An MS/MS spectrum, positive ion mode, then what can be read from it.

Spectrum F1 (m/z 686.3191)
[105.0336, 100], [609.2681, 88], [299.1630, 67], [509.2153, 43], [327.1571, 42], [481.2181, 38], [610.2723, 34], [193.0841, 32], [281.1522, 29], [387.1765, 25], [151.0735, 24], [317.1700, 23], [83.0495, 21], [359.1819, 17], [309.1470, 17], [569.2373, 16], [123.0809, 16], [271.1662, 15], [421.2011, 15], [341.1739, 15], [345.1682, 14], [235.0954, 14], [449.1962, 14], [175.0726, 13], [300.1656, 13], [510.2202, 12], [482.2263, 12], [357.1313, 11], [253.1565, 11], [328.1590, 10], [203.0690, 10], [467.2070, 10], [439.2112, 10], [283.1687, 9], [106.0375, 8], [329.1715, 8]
Candidate ion formulas, none certain: C36H48NO12+ (100% of fragment height). RT = 284 s

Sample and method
Organism or sample type: Euphorbia peplus
MS platform: Maxis II q-TOF
Study design: Untargeted LC-MS/MS profiling of various Euphorbia species and plant parts (stems, trunks, pools) with QC and solvent blank runs. The design compares species, with no intervention.
Preparation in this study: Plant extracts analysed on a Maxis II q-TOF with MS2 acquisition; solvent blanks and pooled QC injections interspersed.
Title: Various plant parts
